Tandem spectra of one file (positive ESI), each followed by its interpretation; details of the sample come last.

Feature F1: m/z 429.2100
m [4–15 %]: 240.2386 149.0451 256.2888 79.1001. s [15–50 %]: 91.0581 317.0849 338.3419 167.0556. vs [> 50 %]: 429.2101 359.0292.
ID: Likely siloxane background ion. Confidence 0.95. Elutes at 11.6 min.

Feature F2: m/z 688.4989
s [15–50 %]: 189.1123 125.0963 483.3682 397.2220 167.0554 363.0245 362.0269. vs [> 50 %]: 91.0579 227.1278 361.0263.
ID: The ion is C37H70NO10+. Elutes at 11.7 min.

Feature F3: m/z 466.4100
w [≤ 4 %]: 151.0969 299.2934. m [4–15 %]: 177.1121 97.1018 [C7H13+] 83.0862 [C6H11+]. s [15–50 %]: 239.1489 [C10H23O6+] 449.3838 [C25H53O6+ (NH3 lost)] 85.1018 [C6H13+]. vs [> 50 %]: 89.0603 133.0861.
ID: Tentatively CCCCCCCCCCCCCCCOCCOCCOCCOCCOCCO or a related isomer (C25H52O6, [M+NH4]+). Confidence 0.54. Elutes at 11.6 min.
Possible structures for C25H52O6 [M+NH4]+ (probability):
- CCCCCCCCCCCCCCCOCCOCCOCCOCCOCCO 0.54
- something else 0.46

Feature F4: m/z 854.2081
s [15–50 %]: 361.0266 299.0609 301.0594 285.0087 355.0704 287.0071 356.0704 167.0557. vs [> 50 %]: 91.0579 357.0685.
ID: Unassigned. Elutes at 11.6 min.

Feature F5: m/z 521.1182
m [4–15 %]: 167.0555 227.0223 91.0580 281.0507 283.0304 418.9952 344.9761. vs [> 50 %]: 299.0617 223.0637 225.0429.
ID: Likely siloxane background ion. Confidence 0.95. Elutes at 11.8 min.

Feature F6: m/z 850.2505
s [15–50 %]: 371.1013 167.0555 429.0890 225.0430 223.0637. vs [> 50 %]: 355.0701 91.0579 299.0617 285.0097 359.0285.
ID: Likely siloxane background ion. Confidence 0.95. Elutes at 11.6 min.

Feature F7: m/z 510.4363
w [≤ 4 %]: 83.0862 117.0912. m [4–15 %]: 97.1017 [C7H13+] 299.2948. s [15–50 %]: 493.4098 [C27H57O7+ (NH3 lost)] 177.1123 85.1018 [C6H13+] 283.1750 [C12H27O7+]. vs [> 50 %]: 89.0603 133.0861.
ID: Tentatively CCCCCCCCCCCCCCCOCCOCCOCCOCCOCCOCCO or a related isomer (C27H56O7, [M+NH4]+). Confidence 0.51. Elutes at 11.6 min.
Possible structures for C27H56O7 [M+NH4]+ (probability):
- CCCCCCCCCCCCCCCOCCOCCOCCOCCOCCOCCO 0.51
- something else 0.49

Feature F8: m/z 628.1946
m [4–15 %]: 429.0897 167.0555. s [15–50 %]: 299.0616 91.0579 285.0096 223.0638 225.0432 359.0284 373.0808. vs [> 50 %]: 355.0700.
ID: Likely siloxane background ion. Confidence 0.95. Elutes at 11.9 min.

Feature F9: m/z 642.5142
m [4–15 %]: 299.2961 [C19H39O2+] 87.0446 [C4H7O2+] 625.4838 97.1017 [C7H13+] 83.0862 [C6H11+] 415.2553 [C18H39O10+]. s [15–50 %]: 177.1124 [C8H17O4+] 85.1019 [C6H13+]. vs [> 50 %]: 89.0603 [C4H9O2+] 133.0861 [C6H13O3+].
ID: Tentatively CCCCCCCCCCCCCCCOCCOCCOCCOCCOCCOCCOCCOCCOCCO or a related isomer (C33H68O10, [M+NH4]+). Confidence 0.50. Elutes at 11.5 min.
Possible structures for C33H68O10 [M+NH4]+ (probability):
- CCCCCCCCCCCCCCCOCCOCCOCCOCCOCCOCCOCCOCCOCCO 0.50
- something else 0.50

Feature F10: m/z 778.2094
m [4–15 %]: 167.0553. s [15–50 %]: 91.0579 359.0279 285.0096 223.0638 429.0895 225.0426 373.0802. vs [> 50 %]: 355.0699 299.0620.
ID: Likely siloxane background ion. Confidence 0.95. Elutes at 11.6 min.

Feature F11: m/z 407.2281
w [≤ 4 %]: 82.9898 271.1231 87.0450 199.2069. m [4–15 %]: 78.9677 [CH3S2+] 108.9781 [C2H5OS2+] 164.9675 [C4H5O3S2+] 106.9624 [C2H3OS2+]. vs [> 50 %]: 136.9726 [C3H5O2S2+] 182.9782 [C4H7O4S2+].
ID: Ion C20H39O4S2+, likely [M+H]+ of C20H38O4S2; structure open. Confidence 0.88. Elutes at 11.6 min.
Possible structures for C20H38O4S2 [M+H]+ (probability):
- CCCCC(CC)COC(=O)CSSCC(=O)OCC(CC)CCCC 0.40
- CC(C)CCCCCOC(=O)CSSCC(=O)OCCCCCC(C)C 0.06
- octyl 2-[(2-octoxy-2-oxoethyl)disulfanyl]acetate, CCCCCCCCOC(=O)CSSCC(=O)OCCCCCCCC 0.04
- something else 0.50

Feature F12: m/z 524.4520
m [4–15 %]: 177.1123 283.1759 [C12H27O7+] 97.1015 [C7H13+] 313.3099 219.1742 [C15H23O+] 81.0706 [C6H9+]. s [15–50 %]: 507.4241 85.1018 [C6H13+]. vs [> 50 %]: 89.0602 133.0861.
ID: Tentatively CCCCCCCCCCCCCCCCOCCOCCOCCOCCOCCOCCO or a related isomer (C28H58O7, [M+NH4]+). Likely class: Organooxygen compounds. Confidence 0.56. Elutes at 11.9 min.
Possible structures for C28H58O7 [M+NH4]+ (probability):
- CCCCCCCCCCCCCCCCOCCOCCOCCOCCOCCOCCO 0.56
- something else 0.44

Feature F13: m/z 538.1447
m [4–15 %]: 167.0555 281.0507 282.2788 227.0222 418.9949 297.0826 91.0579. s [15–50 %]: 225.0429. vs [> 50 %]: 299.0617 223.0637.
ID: Likely siloxane background ion. Confidence 0.95. Elutes at 11.8 min.

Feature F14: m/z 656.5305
m [4–15 %]: 117.0916 [C6H13O2+] 97.1017 [C7H13+] 167.0563 [C5H11O6+] 639.4985 111.1173 [C8H15+] 333.0482. s [15–50 %]: 133.0861 85.1018 [C6H13+] 177.1118. vs [> 50 %]: 89.0603.
ID: Tentatively CCCCCCCCCCCCCCCCOCCOCCOCCOCCOCCOCCOCCOCCOCCO or a related isomer (C34H70O10, [M+NH4]+). Confidence 0.67. Elutes at 11.8 min.
Possible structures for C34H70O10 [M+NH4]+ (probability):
- CCCCCCCCCCCCCCCCOCCOCCOCCOCCOCCOCCOCCOCCOCCO 0.67
- something else 0.33

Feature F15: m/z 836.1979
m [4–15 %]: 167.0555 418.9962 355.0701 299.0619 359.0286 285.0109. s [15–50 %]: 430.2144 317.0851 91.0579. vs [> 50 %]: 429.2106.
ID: Likely siloxane background ion. This scan alone may not settle the call. Confidence 0.93. Elutes at 11.6 min.

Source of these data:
Source given for the study: environmental samples
Acquired on: Q Exactive
Preparation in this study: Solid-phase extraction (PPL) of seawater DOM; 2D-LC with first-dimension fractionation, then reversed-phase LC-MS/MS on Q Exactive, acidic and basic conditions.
This injection: setting: surface seawater, pier; method: acidic mobile phase; material: seawater dissolved organic matter
Title: 2D-DOM I
Repository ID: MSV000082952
